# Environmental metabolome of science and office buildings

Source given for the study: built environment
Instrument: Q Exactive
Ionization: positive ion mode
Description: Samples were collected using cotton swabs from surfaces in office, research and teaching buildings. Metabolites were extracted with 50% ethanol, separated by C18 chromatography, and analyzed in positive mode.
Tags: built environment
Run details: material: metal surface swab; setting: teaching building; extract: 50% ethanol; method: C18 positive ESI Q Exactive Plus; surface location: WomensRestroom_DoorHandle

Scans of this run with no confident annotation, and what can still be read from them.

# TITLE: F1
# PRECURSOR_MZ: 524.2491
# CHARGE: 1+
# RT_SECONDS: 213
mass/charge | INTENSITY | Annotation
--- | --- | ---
71.049 | 21 | C4H7O+
85.028 | 31 | C4H5O2+
137.060 | 38 | C8H9O2+
151.075 | 69 | C9H11O2+
181.049 | 95 | C9H9O4+
189.091 | 26 | C12H13O2+
287.128 | 59 | C17H19O4+
313.143 | 40 | C19H21O4+
331.154 | 100 | C19H23O5+ (C7H15NO5 lost)
524.247 | 29 | C26H38NO10+ (precursor)
Annotation: Tentatively COc1ccc(C2Oc3c(OC)cc(CCCO)cc3C2COC2OC(C)C(O)C(O)C2O)cc1O or a related isomer (C26H34O10, [M+NH4]+). Likely class: 2-arylbenzofuran flavonoids. Estimated probability 0.52.
Candidates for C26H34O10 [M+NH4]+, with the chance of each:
Icariside E4, COc1cc(C2Oc3c(OC)cc(CCCO)cc3C2CO)ccc1OC1OC(C)C(O)C(O)C1O: 0.30
Dihydrodehydrodiconiferyl alcohol 9-O-, COc1cc(C2Oc3c(OC)cc(CCCO)cc3C2COC2OC(C)C(O)C(O)C2O)ccc1O: 0.07
COc1ccc(C2Oc3c(OC)cc(CCCO)cc3C2COC2OC(C)C(O)C(O)C2O)cc1O: 0.03
other: 0.60

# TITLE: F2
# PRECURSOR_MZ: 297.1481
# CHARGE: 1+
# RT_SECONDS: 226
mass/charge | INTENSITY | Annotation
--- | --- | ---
95.049 | 24 | C6H7O+
107.049 | 51 | C7H7O+ (C12H14O2 lost)
109.065 | 28 | C7H9O+ (C12H12O2 lost)
125.096 | 27 | 
131.049 | 38 | C9H7O+ (C10H14O2 lost)
133.065 | 55 | C9H9O+ (C10H12O2 lost)
211.075 | 70 | C14H11O2+ (C5H10O lost)
225.091 | 35 | C15H13O2+ (C4H8O lost)
237.091 | 64 | C16H13O2+ (C3H8O lost)
279.137 | 100 | 
Annotation: C19H21O3+; most likely C19H20O3 as [M+H]+. No structure assigned. Estimated probability 0.96.

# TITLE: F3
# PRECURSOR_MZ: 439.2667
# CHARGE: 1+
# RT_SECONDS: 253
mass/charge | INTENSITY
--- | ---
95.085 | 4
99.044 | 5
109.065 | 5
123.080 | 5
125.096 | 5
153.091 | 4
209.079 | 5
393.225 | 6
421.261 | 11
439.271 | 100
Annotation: Mass differences fit C2H6O to 393.225. Fragments with one fitting formula: 153.091 C9H13O2+, 109.065 C7H9O+, 99.044 C5H7O2+, 95.085 C7H11+. No confident formula. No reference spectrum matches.

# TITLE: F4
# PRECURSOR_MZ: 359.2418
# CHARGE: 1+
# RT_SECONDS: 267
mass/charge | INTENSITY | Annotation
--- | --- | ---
55.055 | 51 | C4H7+
79.054 | 32 | C6H7+
81.070 | 24 | C6H9+
83.085 | 35 | C6H11+
97.101 | 93 | C7H13+
107.085 | 47 | C8H11+
125.096 | 100 | 
143.107 | 27 | C8H15O2+
251.164 | 19 | 
359.242 | 56 | C19H35O6+ (precursor)
Annotation: Tentative composition C19H35O6+. This ion alone may not settle the call. Estimated probability 0.66.

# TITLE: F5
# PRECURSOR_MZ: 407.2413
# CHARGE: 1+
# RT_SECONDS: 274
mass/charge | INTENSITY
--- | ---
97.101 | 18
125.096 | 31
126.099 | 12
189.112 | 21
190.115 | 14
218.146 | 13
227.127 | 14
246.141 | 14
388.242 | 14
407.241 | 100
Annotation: Fragments with one fitting formula: 97.101 C7H13+. No confident formula. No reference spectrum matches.

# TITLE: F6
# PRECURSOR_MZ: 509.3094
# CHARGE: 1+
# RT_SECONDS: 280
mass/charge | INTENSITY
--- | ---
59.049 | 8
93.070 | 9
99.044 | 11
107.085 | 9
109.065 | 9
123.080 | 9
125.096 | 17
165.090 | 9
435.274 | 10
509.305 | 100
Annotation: Candidate ion formulas, none certain: C28H45O8+, score 0.54. Under C28H45O8+: main product ions: 435.274 C25H39O6+, 165.090 C10H13O2+, 109.065 C7H9O+, 107.085 C8H11+, 99.044 C5H7O2+, 93.070 C7H9+, 59.049 C3H7O+. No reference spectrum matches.

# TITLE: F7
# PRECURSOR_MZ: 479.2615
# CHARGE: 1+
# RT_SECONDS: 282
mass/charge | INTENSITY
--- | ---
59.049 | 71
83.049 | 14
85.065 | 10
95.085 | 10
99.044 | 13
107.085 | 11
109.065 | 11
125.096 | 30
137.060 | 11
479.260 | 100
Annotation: Fragments with one fitting formula: 137.060 C8H9O2+, 109.065 C7H9O+, 107.085 C8H11+, 99.044 C5H7O2+, 95.085 C7H11+, 85.065 C5H9O+, 83.049 C5H7O+, 59.049 C3H7O+. Candidate ion formulas, none certain: C24H40NaO8+, score 0.19. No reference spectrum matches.

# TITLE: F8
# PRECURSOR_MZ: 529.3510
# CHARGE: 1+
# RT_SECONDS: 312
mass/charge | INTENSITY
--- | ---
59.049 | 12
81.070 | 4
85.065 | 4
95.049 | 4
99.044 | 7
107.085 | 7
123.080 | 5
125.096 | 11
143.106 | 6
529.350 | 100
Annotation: Candidate ion formulas, none certain: C32H49O6+, score 0.83. Under C32H49O6+: assigned ions: 143.106 C8H15O2+, 107.085 C8H11+, 99.044 C5H7O2+, 95.049 C6H7O+, 85.065 C5H9O+, 81.070 C6H9+, 59.049 C3H7O+. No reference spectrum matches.

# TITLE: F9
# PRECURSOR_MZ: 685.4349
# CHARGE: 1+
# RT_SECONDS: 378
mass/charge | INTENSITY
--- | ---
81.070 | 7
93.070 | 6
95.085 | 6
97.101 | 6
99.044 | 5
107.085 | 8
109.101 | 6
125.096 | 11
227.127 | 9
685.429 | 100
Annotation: Fragments with one fitting formula: 109.101 C8H13+, 107.085 C8H11+, 99.044 C5H7O2+, 97.101 C7H13+, 95.085 C7H11+, 93.070 C7H9+, 81.070 C6H9+. Candidate ion formulas, none certain: C33H65O14+, score 0.40; C42H63NaO4P+, score 0.08. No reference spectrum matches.

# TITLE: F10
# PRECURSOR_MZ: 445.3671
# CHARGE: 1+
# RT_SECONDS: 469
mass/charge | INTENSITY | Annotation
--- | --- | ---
57.070 | 19 | C4H9+
69.070 | 18 | C5H9+
71.085 | 18 | C5H11+
81.070 | 25 | C6H9+
95.086 | 24 | C7H11+
109.101 | 26 | C8H13+
191.106 | 25 | C12H15O2+
225.076 | 25 | 
319.224 | 100 | 
427.359 | 45 | 
Annotation: C29H49O3+; most likely C29H48O3 as [M+H]+. No structure assigned. Likely class: Steroids and steroid derivatives. Estimated probability 0.91.

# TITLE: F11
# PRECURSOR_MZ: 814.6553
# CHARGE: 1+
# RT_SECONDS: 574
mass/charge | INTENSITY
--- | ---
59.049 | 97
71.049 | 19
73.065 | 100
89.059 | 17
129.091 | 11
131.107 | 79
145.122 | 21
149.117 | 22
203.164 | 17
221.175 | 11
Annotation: Fragments with one fitting formula: 149.117 C7H17O3+, 145.122 C8H17O2+, 131.107 C7H15O2+, 129.091 C7H13O2+, 89.059 C4H9O2+, 73.065 C4H9O+, 71.049 C4H7O+, 59.049 C3H7O+. Possible markers: 89.059 (polyethylene glycol unit). No confident formula. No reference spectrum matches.

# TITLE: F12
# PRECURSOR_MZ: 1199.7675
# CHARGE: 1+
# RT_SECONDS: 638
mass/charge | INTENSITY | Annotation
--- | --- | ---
87.044 | 2 | C4H7O2+
89.060 | 6 | 
119.052 | 2 | 
133.086 | 4 | 
147.047 | 2 | 
219.174 | 21 | C15H23O+ from *Cc1cc(C(C)(C)C)c(O)c(C(C)(C)C)c1
220.177 | 2 | 
921.584 | 6 | 
922.579 | 2 | 
1199.772 | 100 | C73H108NaO12+ (precursor)
Annotation: [M+Na]+ of C73H108O12, probably Antioxidant 1010, CC(C)(C)c1cc(CCC(=O)OCC(COC(=O)CCc2cc(C(C)(C)C)c(O)c(C(C)(C)C)c2)(COC(=O)CCc2cc(C(C)(C)C)c(O)c(C(C)(C)C)c2)COC(=O)CCc2cc(C(C)(C)C)c(O)c(C(C)(C)C)c2)cc(C(C)(C)C)c1O. Estimated probability 0.88.
Candidates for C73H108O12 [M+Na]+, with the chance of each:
Antioxidant 1010, CC(C)(C)c1cc(CCC(=O)OCC(COC(=O)CCc2cc(C(C)(C)C)c(O)c(C(C)(C)C)c2)(COC(=O)CCc2cc(C(C)(C)C)c(O)c(C(C)(C)C)c2)COC(=O)CCc2cc(C(C)(C)C)c(O)c(C(C)(C)C)c2)cc(C(C)(C)C)c1O: 0.88
other: 0.12

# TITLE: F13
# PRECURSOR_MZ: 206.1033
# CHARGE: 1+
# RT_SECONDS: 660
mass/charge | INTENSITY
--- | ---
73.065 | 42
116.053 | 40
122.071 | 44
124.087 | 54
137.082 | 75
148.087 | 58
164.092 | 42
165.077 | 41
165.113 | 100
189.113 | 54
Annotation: Mass differences fit C2H2O to 164.092. Fragments with one fitting formula: 148.087 C8H10N3+, 137.082 C6H9N4+, 124.087 C6H10N3+, 122.071 C6H8N3+, 73.065 C4H9O+. No confident formula. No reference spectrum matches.
